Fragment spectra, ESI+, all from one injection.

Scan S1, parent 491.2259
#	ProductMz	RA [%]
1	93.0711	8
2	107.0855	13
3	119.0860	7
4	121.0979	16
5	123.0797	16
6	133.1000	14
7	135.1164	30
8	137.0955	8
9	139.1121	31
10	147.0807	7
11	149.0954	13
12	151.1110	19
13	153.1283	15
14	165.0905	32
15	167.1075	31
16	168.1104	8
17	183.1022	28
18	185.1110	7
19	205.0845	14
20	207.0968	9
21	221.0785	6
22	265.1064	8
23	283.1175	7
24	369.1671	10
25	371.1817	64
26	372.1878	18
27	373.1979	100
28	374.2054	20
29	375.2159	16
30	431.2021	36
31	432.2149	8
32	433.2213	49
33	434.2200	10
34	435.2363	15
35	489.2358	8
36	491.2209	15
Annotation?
Best ion formula, uncertain: C24H36NaO9+. Eluted at 5.6 min.
Annotated peaks: 491.2209 precursor; 431.2021 C22H32NaO7+ loss of C2H4O2; 374.2054 C20H31NaO5+•; 373.1979 C20H30NaO5+; 371.1817 C20H28NaO5+; 283.1175 C14H19O6+; 265.1064 C14H17O5+; 221.0785 C10H14NaO4+; 183.1022 C10H15O3+; 167.1075 C10H15O2+; 165.0905 C10H13O2+; 149.0954 C10H13O+; 147.0807 C10H11O+; 139.1121 C9H15O+; 137.0955 C9H13O+; 123.0797 C8H11O+; 119.0860 C9H11+; 107.0855 C8H11+

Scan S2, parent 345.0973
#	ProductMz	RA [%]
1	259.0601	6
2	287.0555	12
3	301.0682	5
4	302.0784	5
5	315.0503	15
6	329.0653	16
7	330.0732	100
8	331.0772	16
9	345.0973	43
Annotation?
[M+H]+ of C18H16O7; best candidate, uncertain: Pachypodol, COc1cc(O)c2c(=O)c(OC)c(-c3ccc(O)c(OC)c3)oc2c1. Likely class: Flavonoids. Eluted at 6.1 min.
Annotated peaks: 345.0973 precursor; 330.0732 C17H14O7+•; 329.0653 C17H13O7+ loss of CH4; 315.0503 C16H11O7+ loss of C2H6; 287.0555 C15H11O6+ loss of C3H6O; 259.0601 C14H11O5+ loss of C4H6O2
Ranked candidates for C18H16O7 [M+H]+: Pachypodol, COc1cc(O)c2c(=O)c(OC)c(-c3ccc(O)c(OC)c3)oc2c1, p=50%; Ayanin, COc1cc(O)c2c(=O)c(OC)c(-c3ccc(OC)c(O)c3)oc2c1, p=11%; something else, p=39%

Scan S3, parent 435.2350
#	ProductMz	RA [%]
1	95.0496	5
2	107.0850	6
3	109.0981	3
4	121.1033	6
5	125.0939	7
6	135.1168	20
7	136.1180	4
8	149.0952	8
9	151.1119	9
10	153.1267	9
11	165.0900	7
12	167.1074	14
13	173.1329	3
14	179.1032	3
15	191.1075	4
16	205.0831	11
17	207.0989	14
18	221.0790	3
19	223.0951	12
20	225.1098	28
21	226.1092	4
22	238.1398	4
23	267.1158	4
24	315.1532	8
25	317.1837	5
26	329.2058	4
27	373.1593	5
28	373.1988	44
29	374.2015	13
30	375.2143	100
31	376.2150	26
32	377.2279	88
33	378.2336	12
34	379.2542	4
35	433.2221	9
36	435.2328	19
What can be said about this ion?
Likely formula C22H36O7 ([M+Na]+, ion C22H36NaO7+). Eluted at 5.5 min.
Annotated peaks: 435.2328 precursor; 377.2279 C20H34NaO5+ loss of C2H2O2; 375.2143 C20H32NaO5+ loss of C2H4O2; 225.1098 C10H18NaO4+; 207.0989 C10H16NaO3+; 205.0831 C10H14NaO3+; 191.1075 C12H15O2+; 167.1074 C10H15O2+; 165.0900 C10H13O2+; 149.0952 C10H13O+; 125.0939 C6H14NaO+; 107.0850 C8H11+; 95.0496 C6H7O+

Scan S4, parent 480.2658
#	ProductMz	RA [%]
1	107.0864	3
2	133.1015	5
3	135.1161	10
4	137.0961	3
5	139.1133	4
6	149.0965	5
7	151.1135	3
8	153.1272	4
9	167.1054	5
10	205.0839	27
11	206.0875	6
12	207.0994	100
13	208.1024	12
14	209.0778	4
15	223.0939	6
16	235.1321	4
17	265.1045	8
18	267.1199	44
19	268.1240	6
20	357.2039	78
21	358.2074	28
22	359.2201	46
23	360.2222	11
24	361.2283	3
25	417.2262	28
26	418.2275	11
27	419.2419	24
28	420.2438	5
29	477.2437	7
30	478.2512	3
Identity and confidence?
Likely formula C24H40O8 ([M+Na]+, ion C24H40NaO8+). The selected precursor is its M+1 isotope peak. Eluted at 6.1 min.

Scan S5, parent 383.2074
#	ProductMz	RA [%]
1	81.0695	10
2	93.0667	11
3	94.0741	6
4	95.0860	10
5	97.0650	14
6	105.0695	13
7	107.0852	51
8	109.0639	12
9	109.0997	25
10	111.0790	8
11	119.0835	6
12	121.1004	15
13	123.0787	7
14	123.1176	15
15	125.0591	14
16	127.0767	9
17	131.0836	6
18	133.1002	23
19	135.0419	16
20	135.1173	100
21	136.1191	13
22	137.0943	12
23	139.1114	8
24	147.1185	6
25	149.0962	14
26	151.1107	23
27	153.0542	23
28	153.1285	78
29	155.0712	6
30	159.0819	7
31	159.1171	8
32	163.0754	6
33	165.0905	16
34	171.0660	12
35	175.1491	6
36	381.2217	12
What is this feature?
Low-mass fragments fit 159.1171 C12H15+, 149.0962 C10H13O+, 107.0852 C8H11+, 105.0695 C8H9+, 97.0650 C6H9O+, 95.0860 C7H11+, 81.0695 C6H9+. No confident formula. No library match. Eluted at 5.7 min.

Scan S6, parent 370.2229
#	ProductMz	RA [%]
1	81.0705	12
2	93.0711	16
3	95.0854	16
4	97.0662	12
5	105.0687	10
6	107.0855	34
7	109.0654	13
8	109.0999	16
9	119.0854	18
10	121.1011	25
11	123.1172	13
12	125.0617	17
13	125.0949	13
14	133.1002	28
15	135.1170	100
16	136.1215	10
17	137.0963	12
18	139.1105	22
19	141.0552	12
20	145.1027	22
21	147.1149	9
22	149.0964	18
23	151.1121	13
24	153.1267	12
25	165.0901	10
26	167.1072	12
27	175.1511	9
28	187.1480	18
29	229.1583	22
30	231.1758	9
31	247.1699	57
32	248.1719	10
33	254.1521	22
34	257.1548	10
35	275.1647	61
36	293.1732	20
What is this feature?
Candidate ion formulas, none certain: C19H32NO6+ 0.53. If C19H32NO6+: fragments: 293.1732 C17H25O4+, 275.1647 C17H23O3+, 257.1548 C17H21O2+, 254.1521 C17H20NO+, 247.1699 C16H23O2+, 229.1583 C16H21O+, 187.1480 C14H19+, 167.1072 C10H15O2+, 165.0901 C10H13O2+, 149.0964 C10H13O+, 141.0552 C7H9O3+, 137.0963 C9H13O+, 119.0854 C9H11+, 109.0654 C7H9O+, 107.0855 C8H11+, 95.0854 C7H11+, 81.0705 C6H9+. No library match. Eluted at 5.6 min.

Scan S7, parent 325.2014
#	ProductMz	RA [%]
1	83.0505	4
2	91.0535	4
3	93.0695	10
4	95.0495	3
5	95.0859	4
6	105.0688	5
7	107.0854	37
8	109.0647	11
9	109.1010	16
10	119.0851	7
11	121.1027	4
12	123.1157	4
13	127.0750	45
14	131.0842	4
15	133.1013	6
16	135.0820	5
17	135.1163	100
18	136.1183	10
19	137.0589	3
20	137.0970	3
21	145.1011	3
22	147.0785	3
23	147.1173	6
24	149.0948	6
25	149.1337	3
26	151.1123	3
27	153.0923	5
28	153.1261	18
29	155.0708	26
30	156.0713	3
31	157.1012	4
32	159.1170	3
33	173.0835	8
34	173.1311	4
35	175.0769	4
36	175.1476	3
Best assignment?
Likely formula C18H28O5 ([M+H]+, ion C18H29O5+). Eluted at 5.3 min.
Annotated peaks: 155.0708 C8H11O3+; 147.1173 C11H15+; 127.0750 C7H11O2+; 119.0851 C9H11+; 109.1010 C8H13+; 109.0647 C7H9O+; 107.0854 C8H11+; 105.0688 C8H9+; 93.0695 C7H9+

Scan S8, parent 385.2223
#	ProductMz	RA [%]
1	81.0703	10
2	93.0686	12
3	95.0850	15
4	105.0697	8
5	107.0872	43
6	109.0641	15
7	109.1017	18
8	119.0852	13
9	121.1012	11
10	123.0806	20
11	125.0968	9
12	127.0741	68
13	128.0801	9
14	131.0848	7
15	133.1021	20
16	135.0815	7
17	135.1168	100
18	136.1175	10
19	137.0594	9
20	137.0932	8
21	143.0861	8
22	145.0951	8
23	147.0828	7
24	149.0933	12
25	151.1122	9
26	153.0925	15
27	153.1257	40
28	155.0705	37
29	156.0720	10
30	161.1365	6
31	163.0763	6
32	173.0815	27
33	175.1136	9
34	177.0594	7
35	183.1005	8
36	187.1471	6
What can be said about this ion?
Likely formula C20H32O7 ([M+H]+, ion C20H33O7+). Eluted at 5.4 min.
Annotated peaks: 187.1471 C14H19+; 183.1005 C10H15O3+; 173.0815 C8H13O4+; 155.0705 C8H11O3+; 143.0861 C11H11+; 137.0594 C8H9O2+; 131.0848 C10H11+; 125.0968 C8H13O+; 123.0806 C8H11O+; 119.0852 C9H11+; 109.1017 C8H13+; 109.0641 C7H9O+; 105.0697 C8H9+; 95.0850 C7H11+; 81.0703 C6H9+

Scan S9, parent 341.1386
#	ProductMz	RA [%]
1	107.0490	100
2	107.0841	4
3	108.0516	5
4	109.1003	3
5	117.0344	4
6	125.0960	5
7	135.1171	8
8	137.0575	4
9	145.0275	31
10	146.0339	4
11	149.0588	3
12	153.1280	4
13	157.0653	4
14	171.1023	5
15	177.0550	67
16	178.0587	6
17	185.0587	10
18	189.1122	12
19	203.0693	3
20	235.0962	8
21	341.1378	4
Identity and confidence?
Likely formula C20H20O5 ([M+H]+, ion C20H21O5+). Eluted at 6.0 min.
Annotated peaks: 341.1378 precursor; 235.0962 C13H15O4+; 185.0587 C12H9O2+; 177.0550 C10H9O3+; 171.1023 C9H15O3+; 157.0653 C11H9O+; 145.0275 C9H5O2+; 125.0960 C8H13O+; 107.0490 C7H7O+
Ranked candidates for C20H20O5 [M+H]+: COc1cc(C=CC(O)=CC(=O)CCc2ccc(O)cc2)ccc1O, p=26%; something else, p=74%

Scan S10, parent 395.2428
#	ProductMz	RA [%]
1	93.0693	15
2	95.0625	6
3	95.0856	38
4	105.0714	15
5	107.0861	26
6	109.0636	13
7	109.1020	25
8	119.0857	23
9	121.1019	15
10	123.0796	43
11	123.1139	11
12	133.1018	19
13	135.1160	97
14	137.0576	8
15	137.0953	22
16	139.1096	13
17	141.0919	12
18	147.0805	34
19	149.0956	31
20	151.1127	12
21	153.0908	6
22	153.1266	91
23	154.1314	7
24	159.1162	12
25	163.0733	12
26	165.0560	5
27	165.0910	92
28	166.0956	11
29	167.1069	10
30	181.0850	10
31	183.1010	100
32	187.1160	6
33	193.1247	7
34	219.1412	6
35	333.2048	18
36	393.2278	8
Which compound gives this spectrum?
Likely formula C22H34O6 ([M+H]+, ion C22H35O6+). Eluted at 5.9 min.
Annotated peaks: 333.2048 C20H29O4+ loss of C2H6O2; 183.1010 C10H15O3+; 181.0850 C10H13O3+; 167.1069 C10H15O2+; 165.0910 C10H13O2+; 159.1162 C12H15+; 153.0908 C9H13O2+; 149.0956 C10H13O+; 147.0805 C10H11O+; 141.0919 C8H13O2+; 137.0953 C9H13O+; 123.0796 C8H11O+; 119.0857 C9H11+; 109.1020 C8H13+; 107.0861 C8H11+; 95.0856 C7H11+; 93.0693 C7H9+

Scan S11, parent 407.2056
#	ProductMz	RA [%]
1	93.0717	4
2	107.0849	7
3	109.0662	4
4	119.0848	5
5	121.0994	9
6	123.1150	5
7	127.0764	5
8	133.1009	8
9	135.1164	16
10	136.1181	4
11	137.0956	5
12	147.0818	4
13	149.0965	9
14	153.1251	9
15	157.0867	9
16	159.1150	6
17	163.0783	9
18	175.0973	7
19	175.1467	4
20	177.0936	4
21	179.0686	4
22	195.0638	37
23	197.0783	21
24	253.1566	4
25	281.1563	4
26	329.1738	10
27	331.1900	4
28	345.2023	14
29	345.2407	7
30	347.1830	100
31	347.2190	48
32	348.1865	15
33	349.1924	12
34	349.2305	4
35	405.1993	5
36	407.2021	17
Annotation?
Likely formula C20H32O7 ([M+Na]+, ion C20H32NaO7+). This ion alone may not settle the call. Eluted at 5.7 min.
Annotated peaks: 347.1830 C18H28NaO5+ loss of C2H4O2; 345.2023 C19H30NaO4+ loss of CH2O3; 331.1900 C20H27O4+ loss of H5NaO3; 197.0783 C8H14NaO4+; 179.0686 C8H12NaO3+; 175.0973 C8H15O4+; 157.0867 C8H13O3+; 149.0965 C10H13O+; 137.0956 C9H13O+; 119.0848 C9H11+; 107.0849 C8H11+

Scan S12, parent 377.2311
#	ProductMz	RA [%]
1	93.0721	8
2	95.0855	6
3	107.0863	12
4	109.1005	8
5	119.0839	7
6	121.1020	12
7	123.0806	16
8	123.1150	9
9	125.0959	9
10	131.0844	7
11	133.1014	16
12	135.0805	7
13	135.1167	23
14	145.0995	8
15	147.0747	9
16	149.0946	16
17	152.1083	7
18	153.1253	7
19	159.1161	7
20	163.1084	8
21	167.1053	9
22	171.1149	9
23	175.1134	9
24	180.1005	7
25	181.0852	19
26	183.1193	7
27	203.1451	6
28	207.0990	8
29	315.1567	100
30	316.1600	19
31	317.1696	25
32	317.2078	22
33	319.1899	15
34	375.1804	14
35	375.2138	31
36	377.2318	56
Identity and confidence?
Low-mass fragments fit 159.1161 C12H15+, 123.0806 C8H11O+, 109.1005 C8H13+, 107.0863 C8H11+, 95.0855 C7H11+. No confident formula. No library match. Eluted at 5.6 min.

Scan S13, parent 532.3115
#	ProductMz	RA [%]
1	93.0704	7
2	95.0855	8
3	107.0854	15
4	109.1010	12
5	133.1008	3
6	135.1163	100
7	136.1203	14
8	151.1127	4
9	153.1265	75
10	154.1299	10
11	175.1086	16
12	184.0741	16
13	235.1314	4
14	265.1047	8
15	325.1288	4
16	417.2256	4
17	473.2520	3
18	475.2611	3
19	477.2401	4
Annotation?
Likely formula C26H42O10 ([M+NH4]+, ion C26H46NO10+). Eluted at 5.9 min.
Annotated peaks: 417.2256 C24H33O6+; 109.1010 C8H13+; 107.0854 C8H11+; 95.0855 C7H11+; 93.0704 C7H9+

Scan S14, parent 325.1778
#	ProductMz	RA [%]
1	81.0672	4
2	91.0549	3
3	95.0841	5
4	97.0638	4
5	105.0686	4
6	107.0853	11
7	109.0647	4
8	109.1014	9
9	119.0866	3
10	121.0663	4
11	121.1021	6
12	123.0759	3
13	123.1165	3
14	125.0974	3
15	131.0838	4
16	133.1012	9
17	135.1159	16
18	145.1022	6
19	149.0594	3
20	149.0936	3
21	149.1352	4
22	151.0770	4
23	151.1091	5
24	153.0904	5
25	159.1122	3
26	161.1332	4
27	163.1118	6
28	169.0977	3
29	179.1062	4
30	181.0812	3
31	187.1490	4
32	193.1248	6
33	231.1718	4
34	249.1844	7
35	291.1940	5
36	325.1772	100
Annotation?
Best ion formula, uncertain: C19H26NaO3+. Eluted at 6.1 min.
Annotated peaks: 325.1772 precursor; 249.1844 C16H25O2+ loss of C3HNaO; 187.1490 C14H19+; 179.1062 C11H15O2+; 163.1118 C11H15O+; 161.1332 C12H17+; 153.0904 C9H13O2+; 149.0936 C8H14NaO+; 149.0594 C9H9O2+; 109.1014 C8H13+; 109.0647 C7H9O+; 107.0853 C8H11+; 97.0638 C6H9O+; 91.0549 C7H7+

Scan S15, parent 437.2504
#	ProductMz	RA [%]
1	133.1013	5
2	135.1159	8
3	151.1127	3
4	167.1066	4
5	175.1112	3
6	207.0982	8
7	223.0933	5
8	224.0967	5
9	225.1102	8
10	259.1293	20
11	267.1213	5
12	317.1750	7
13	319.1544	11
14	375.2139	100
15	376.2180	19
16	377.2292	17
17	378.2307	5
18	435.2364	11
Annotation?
Likely formula C22H38O7 ([M+Na]+, ion C22H38NaO7+). Eluted at 5.8 min.
Annotated peaks: 377.2292 C20H34NaO5+ loss of C2H4O2; 317.1750 C19H25O4+; 259.1293 C14H20NaO3+; 225.1102 C10H18NaO4+; 223.0933 C10H16NaO4+; 207.0982 C10H16NaO3+

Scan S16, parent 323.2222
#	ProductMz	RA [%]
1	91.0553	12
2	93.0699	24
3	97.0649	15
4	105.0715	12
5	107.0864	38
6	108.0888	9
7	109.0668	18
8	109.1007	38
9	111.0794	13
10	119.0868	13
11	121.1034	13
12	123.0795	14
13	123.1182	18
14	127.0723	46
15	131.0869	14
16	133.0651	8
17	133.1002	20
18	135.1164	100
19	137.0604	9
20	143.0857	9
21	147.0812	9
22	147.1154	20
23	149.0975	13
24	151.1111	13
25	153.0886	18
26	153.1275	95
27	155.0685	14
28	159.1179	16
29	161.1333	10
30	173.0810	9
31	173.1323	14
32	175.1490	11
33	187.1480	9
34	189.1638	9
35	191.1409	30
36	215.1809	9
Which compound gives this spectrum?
Likely formula C19H30O4 ([M+H]+, ion C19H31O4+). Eluted at 5.4 min.
Annotated peaks: 189.1638 C14H21+; 187.1480 C14H19+; 175.1490 C13H19+; 173.1323 C13H17+; 173.0810 C8H13O4+; 161.1333 C12H17+; 147.0812 C10H11O+; 143.0857 C11H11+; 137.0604 C8H9O2+; 133.0651 C9H9O+; 123.0795 C8H11O+; 111.0794 C7H11O+; 109.1007 C8H13+; 107.0864 C8H11+; 97.0649 C6H9O+; 93.0699 C7H9+

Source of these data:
Source given for the study: food metagenome
MS platform: maXis
Preparation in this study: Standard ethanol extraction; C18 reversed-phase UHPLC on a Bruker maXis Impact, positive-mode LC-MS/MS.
Sample: method: C18 RP-UHPLC, positive mode, maXis Impact; extract: ethanol
Dataset: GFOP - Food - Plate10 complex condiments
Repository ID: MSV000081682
